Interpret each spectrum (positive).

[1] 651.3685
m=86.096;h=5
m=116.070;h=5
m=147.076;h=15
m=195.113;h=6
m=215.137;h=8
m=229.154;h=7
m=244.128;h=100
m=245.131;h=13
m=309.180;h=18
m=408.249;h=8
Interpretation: C31H51N6O9+; most likely C31H50N6O9 as [M+H]+. No structure assigned. (p = 0.90). Elutes at 3.1 min.
Fragment ions: 86.096 = C5H12N+ | 116.070 = C5H10NO2+ | 147.076 = C5H11N2O3+ | 195.113 = C10H15N2O2+ | 229.154 = C11H21N2O3+ | 244.128 = C10H18N3O4+

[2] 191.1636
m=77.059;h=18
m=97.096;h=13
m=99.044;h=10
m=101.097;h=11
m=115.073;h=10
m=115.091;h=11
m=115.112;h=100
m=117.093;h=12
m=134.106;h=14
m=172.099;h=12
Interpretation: C10H23O3+; most likely C10H22O3 as [M+H]+. No structure assigned. Class: Organooxygen compounds. A better scan would help confirm this. (p = 0.92). Elutes at 3.1 min.
Chance of each structure for C10H22O3 [M+H]+: 1-(1-butoxypropan-2-yloxy)propan-2-ol, CCCCOCC(C)OCC(C)O 0.27 | other 0.73
Fragment ions: 77.059 = C3H9O2+ | 101.097 = C6H13O+ | 115.112 = C7H15O+

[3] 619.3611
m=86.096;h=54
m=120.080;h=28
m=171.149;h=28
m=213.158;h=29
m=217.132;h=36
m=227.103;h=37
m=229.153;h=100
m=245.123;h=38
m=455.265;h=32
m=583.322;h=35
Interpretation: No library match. No confident formula. Fragments with one fitting formula: 86.096 C5H12N+. Possible markers: 86.096 (leucine or isoleucine immonium). Elutes at 2.9 min.

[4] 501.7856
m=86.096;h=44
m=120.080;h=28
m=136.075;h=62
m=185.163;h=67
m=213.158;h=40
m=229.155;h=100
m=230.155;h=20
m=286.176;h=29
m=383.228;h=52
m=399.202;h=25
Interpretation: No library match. No confident formula. Fragments with one fitting formula: 86.096 C5H12N+. Possible markers: 86.096 (leucine or isoleucine immonium). Elutes at 2.9 min.

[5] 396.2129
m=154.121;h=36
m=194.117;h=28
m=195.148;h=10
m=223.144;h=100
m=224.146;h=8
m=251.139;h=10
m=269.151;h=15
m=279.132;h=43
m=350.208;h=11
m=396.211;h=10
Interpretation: C19H30N3O6+; most likely C19H29N3O6 as [M+H]+. No structure assigned. Class: Carboxylic acids and derivatives. (p = 0.75). Elutes at 3.0 min.
Fragment ions: 154.121 = C9H16NO+ | 194.117 = C11H16NO2+ | 195.148 = C11H19N2O+ | 223.144 = C12H19N2O2+ | 251.139 = C13H19N2O3+ | 279.132 = C14H19N2O4+ | 350.208 = C18H28N3O4+ | 396.211 = C19H30N3O6+ (precursor)

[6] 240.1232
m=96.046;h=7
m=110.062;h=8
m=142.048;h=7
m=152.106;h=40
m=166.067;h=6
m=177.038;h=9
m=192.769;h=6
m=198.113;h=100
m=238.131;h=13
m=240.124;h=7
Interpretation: C12H18NO4+; most likely C12H17NO4 as [M+H]+. No structure assigned. (p = 0.83). Elutes at 3.3 min.
Chance of each structure for C12H17NO4 [M+H]+: N-[1-(4-methoxy-6-oxopyran-2-yl)-2-methylpropyl]acetamide, COc1cc(C(NC(C)=O)C(C)C)oc(=O)c1 0.32 | other 0.68
Fragment ions: 142.048 = C6H8NO3+ | 152.106 = C9H14NO+ | 198.113 = C10H16NO3+ | 240.124 = C12H18NO4+ (precursor)

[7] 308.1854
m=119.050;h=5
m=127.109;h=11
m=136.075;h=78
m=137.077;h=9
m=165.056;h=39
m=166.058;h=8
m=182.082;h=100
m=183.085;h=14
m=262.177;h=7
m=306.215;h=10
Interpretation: [M+H]+ of C17H25NO4; probably Tyr-C8:0, CCCCCCCC(=O)NC(Cc1ccc(O)cc1)C(=O)O or a near isomer. A better scan would help confirm this. (p = 0.70). Elutes at 3.3 min.
Chance of each structure for C17H25NO4 [M+H]+: Tyr-C8:0, CCCCCCCC(=O)NC(Cc1ccc(O)cc1)C(=O)O 0.37 | CCCCCCCC(=O)NC(Cc1cccc(O)c1)C(=O)O (in silico) 0.03 | other 0.60
Fragment ions: 119.050 = C8H7O+ | 136.075 = C8H10NO+ | 165.056 = C9H9O3+ | 182.082 = C9H12NO3+

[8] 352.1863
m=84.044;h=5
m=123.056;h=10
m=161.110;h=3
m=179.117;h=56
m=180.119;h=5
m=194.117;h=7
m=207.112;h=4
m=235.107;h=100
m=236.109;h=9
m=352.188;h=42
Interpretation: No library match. Formula candidates: C17H26N3O5+, score 0.20. Elutes at 3.2 min.

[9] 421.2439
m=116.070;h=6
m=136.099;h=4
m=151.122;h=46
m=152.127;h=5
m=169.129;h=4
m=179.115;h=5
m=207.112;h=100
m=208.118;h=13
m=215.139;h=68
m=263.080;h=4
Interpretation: C21H33N4O5+; most likely C21H32N4O5 as [M+H]+. No structure assigned. Class: Carboxylic acids and derivatives. (p = 0.81). Elutes at 2.9 min.
Fragment ions: 116.070 = C5H10NO2+ | 151.122 = C9H15N2+ | 207.112 = C11H15N2O2+ | 215.139 = C10H19N2O3+

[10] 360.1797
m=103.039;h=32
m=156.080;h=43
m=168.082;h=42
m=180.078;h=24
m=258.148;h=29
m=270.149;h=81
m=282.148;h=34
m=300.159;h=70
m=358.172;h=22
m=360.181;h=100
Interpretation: C20H26NO5+; most likely C20H25NO5 as [M+H]+. No structure assigned. (p = 0.86). Elutes at 3.2 min.
Fragment ions: 103.039 = C4H7O3+ | 156.080 = C11H10N+ | 168.082 = C12H10N+ | 258.148 = C16H20NO2+ | 270.149 = C17H20NO2+ | 282.148 = C18H20NO2+ | 300.159 = C18H22NO3+ | 360.181 = C20H26NO5+ (precursor)

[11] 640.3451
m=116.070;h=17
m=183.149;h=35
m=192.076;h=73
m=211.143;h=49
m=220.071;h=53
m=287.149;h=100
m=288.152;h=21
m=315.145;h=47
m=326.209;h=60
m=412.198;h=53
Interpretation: C32H46N7O7+; most likely C32H45N7O7 as [M+H]+. No structure assigned. Class: Carboxylic acids and derivatives. (p = 0.80). Elutes at 3.3 min.
Fragment ions: 116.070 = C5H10NO2+ | 183.149 = C10H19N2O+ | 192.076 = C9H10N3O2+ | 211.143 = C11H19N2O2+ | 220.071 = C10H10N3O3+ | 412.198 = C21H26N5O4+

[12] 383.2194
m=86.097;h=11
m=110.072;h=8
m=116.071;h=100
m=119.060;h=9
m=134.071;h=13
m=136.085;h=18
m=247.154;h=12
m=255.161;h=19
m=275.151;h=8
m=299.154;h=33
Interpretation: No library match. No confident formula. Fragments with one fitting formula: 116.071 C5H10NO2+, 86.097 C5H12N+. Elutes at 2.7 min.

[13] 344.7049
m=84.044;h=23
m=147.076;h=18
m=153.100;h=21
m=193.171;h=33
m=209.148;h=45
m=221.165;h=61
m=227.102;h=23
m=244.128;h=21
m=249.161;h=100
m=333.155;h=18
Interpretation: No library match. No confident formula. Elutes at 3.2 min.

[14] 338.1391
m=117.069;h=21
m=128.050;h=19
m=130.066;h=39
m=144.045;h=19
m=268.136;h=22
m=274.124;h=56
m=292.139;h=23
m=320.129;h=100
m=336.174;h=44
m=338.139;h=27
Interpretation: Best ion formula, uncertain: C20H20NO4+. (p = 0.74). Elutes at 3.3 min.
Fragment ions: 117.069 = C9H9+ | 128.050 = C9H6N+ | 130.066 = C9H8N+ | 144.045 = C9H6NO+ | 274.124 = C19H16NO+ | 320.129 = C20H18NO3+ | 338.139 = C20H20NO4+ (precursor)

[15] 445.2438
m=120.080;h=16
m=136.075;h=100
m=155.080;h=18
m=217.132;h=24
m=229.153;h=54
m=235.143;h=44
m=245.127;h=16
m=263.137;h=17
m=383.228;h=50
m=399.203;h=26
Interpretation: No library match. No confident formula. Neutral losses: C2H6O to 399.203. Elutes at 2.8 min.

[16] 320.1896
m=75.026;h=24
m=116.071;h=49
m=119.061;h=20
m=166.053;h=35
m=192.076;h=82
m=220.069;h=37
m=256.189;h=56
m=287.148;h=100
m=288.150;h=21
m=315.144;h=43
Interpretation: C15H30NO4S+; most likely C15H29NO4S as [M+H]+. No structure assigned. Some main peaks are unassigned, so the spectrum may be mixed. Elutes at 3.3 min.

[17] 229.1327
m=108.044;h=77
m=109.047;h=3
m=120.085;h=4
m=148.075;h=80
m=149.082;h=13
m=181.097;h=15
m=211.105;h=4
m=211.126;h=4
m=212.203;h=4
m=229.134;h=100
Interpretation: C14H17N2O+; most likely C14H16N2O as [M+H]+. No structure assigned. A better scan would help confirm this. (p = 0.71). Elutes at 3.1 min.
Fragment ions: 108.044 = C6H6NO+ | 148.075 = C9H10NO+ | 229.134 = C14H17N2O+ (precursor)

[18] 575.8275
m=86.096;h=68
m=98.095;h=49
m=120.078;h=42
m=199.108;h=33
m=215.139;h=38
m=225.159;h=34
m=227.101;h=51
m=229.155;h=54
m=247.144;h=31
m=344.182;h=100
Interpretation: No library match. No confident formula. Fragments with one fitting formula: 98.095 C6H12N+, 86.096 C5H12N+. Possible markers: 86.096 (leucine or isoleucine immonium). Elutes at 3.1 min.

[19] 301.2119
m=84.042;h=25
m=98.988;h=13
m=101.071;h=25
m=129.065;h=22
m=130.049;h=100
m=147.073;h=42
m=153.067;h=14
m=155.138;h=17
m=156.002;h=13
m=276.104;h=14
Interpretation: Tentatively Gln-C10:0, CCCCCCCCCC(=O)NC(CCC(N)=O)C(=O)O or a related isomer (C15H28N2O4, [M+H]+). Class: Carboxylic acids and derivatives. (p = 0.58). Elutes at 3.3 min.
Chance of each structure for C15H28N2O4 [M+H]+: Gln-C10:0, CCCCCCCCCC(=O)NC(CCC(N)=O)C(=O)O 0.32 | other 0.68
Fragment ions: 101.071 = C4H9N2O+ | 129.065 = C5H9N2O2+ | 130.049 = C5H8NO3+ | 153.067 = C7H9N2O2+

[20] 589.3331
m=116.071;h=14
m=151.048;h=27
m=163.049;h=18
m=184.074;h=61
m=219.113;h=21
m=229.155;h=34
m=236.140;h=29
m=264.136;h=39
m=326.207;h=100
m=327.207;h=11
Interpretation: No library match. No confident formula. Fragments with one fitting formula: 116.071 C5H10NO2+. Elutes at 3.0 min.

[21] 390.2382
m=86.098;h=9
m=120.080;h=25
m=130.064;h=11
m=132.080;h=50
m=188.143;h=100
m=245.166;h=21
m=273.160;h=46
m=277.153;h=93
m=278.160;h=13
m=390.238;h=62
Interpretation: Best ion formula, uncertain: C21H32N3O4+. (p = 0.78). Elutes at 3.0 min.
Fragment ions: 86.098 = C5H12N+ | 120.080 = C8H10N+ | 130.064 = C9H8N+ | 132.080 = C9H10N+ | 188.143 = C13H18N+ | 245.166 = C15H21N2O+ | 273.160 = C16H21N2O2+ | 277.153 = C15H21N2O3+ | 390.238 = C21H32N3O4+ (precursor)

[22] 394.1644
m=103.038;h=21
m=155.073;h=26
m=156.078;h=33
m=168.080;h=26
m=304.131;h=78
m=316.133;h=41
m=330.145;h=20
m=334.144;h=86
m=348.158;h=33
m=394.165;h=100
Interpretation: Best ion formula, uncertain: C23H24NO5+. (p = 0.68). Elutes at 3.2 min.
Fragment ions: 103.038 = C4H7O3+ | 168.080 = C12H10N+ | 304.131 = C20H18NO2+ | 316.133 = C21H18NO2+ | 334.144 = C21H20NO3+ | 348.158 = C22H22NO3+ | 394.165 = C23H24NO5+ (precursor)

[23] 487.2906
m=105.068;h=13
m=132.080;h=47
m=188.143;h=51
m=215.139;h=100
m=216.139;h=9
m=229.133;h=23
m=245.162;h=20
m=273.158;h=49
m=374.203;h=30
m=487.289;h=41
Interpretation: C26H39N4O5+; most likely C26H38N4O5 as [M+H]+. No structure assigned. (p = 0.75). Elutes at 3.0 min.
Fragment ions: 132.080 = C9H10N+ | 188.143 = C13H18N+ | 215.139 = C10H19N2O3+ | 229.133 = C14H17N2O+ | 374.203 = C20H28N3O4+ | 487.289 = C26H39N4O5+ (precursor)

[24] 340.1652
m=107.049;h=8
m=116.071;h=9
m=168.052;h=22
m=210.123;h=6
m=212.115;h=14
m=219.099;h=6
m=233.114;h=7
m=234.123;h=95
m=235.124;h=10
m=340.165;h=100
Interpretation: Best ion formula, uncertain: C19H22N3O3+. (p = 0.55). Elutes at 2.9 min.
Fragment ions: 107.049 = C7H7O+ | 116.071 = C5H10NO2+ | 210.123 = C10H16N3O2+ | 234.123 = C12H16N3O2+ | 340.165 = C19H22N3O3+ (precursor)

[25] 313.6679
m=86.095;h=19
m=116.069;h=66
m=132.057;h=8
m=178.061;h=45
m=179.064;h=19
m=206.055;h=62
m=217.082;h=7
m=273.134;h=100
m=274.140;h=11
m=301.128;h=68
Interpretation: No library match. No confident formula. Fragments with one fitting formula: 86.095 C5H12N+. Possible markers: 86.095 (leucine or isoleucine immonium). Elutes at 3.2 min.

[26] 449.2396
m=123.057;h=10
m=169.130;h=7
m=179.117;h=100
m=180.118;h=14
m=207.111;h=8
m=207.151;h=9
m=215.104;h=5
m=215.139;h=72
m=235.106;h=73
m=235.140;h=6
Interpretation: C22H33N4O6+; most likely C22H32N4O6 as [M+H]+. No structure assigned. (p = 0.79). Elutes at 3.2 min.
Fragment ions: 179.117 = C10H15N2O+ | 207.111 = C11H15N2O2+ | 207.151 = C12H19N2O+ | 215.139 = C10H19N2O3+ | 235.106 = C12H15N2O3+ | 235.140 = C8H19N4O4+

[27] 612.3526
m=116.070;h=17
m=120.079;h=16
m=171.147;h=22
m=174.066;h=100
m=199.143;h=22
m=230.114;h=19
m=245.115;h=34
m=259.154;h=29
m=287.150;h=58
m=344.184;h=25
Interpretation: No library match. No confident formula. Fragments with one fitting formula: 116.070 C5H10NO2+. Elutes at 2.9 min.

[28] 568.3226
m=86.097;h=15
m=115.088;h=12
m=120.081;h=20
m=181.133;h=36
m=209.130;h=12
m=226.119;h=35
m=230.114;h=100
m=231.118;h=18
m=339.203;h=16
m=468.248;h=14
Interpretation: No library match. No confident formula. Fragments with one fitting formula: 120.081 C8H10N+, 86.097 C5H12N+. Possible markers: 120.081 (phenylalanine immonium), 86.097 (leucine or isoleucine immonium). Elutes at 2.7 min.

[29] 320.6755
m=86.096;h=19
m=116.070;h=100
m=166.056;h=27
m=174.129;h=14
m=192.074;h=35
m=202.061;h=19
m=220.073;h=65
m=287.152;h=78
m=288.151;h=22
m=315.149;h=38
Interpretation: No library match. No confident formula. Fragments with one fitting formula: 116.070 C5H10NO2+, 86.096 C5H12N+. Possible markers: 86.096 (leucine or isoleucine immonium). Elutes at 3.3 min.

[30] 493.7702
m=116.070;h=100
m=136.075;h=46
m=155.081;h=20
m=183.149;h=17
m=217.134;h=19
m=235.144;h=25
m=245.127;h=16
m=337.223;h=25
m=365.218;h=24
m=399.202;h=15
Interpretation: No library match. No confident formula. Fragments with one fitting formula: 116.070 C5H10NO2+. Elutes at 2.8 min.

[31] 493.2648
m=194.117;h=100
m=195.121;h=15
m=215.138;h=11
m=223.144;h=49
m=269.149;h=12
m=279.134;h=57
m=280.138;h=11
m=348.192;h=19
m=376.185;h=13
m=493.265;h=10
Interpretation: C24H37N4O7+; most likely C24H36N4O7 as [M+H]+. No structure assigned. (p = 0.87). Elutes at 3.1 min.
Fragment ions: 194.117 = C11H16NO2+ | 215.138 = C10H19N2O3+ | 223.144 = C12H19N2O2+ | 269.149 = C13H21N2O4+ | 279.134 = C14H19N2O4+ | 376.185 = C19H26N3O5+ | 493.265 = C24H37N4O7+ (precursor)

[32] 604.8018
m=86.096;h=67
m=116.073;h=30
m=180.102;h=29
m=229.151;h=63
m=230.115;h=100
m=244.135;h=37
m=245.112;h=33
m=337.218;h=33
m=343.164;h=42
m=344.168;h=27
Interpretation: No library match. No confident formula. Fragments with one fitting formula: 86.096 C5H12N+. Possible markers: 86.096 (leucine or isoleucine immonium). Elutes at 3.1 min.

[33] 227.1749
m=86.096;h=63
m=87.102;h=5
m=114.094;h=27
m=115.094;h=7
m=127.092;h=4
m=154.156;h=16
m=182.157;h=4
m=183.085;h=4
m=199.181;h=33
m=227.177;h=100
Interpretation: C12H23N2O2+; most likely C12H22N2O2 as [M+H]+. No structure assigned. Class: Carboxylic acids and derivatives. A better scan would help confirm this. (p = 0.91). Elutes at 2.8 min.
Chance of each structure for C12H22N2O2 [M+H]+: Cyclo(L-leucyl-leucyl), CC(C)CC1NC(=O)C(CC(C)C)NC1=O 0.30 | Cyclo-(Leu-Ile), CCC(C)C1N=C(O)C(CC(C)C)N=C1O 0.09 | cyclo(L-isoleucyl-isoleucyl), CCC(C)C1NC(=O)C(C(C)CC)NC1=O 0.05 | other 0.56
Fragment ions: 86.096 = C5H12N+ | 199.181 = C11H23N2O+ | 227.177 = C12H23N2O2+ (precursor)

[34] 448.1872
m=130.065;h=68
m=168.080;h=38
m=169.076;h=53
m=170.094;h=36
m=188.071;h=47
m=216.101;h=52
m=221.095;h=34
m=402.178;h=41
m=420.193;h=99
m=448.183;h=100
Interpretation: Best ion formula, uncertain: C25H26N3O5+. (p = 0.82). Elutes at 3.4 min.
Fragment ions: 130.065 = C9H8N+ | 168.080 = C12H10N+ | 169.076 = C11H9N2+ | 170.094 = C12H12N+ | 188.071 = C11H10NO2+ | 216.101 = C13H14NO2+ | 221.095 = C16H13O+ | 402.178 = C24H24N3O3+ | 420.193 = C24H26N3O4+ | 448.183 = C25H26N3O5+ (precursor)

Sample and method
Sample origin: Citrobacter freundii
Instrument: maXis 4G
Run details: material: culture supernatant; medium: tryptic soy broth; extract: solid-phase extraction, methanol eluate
Project: AMG Bloom Attack
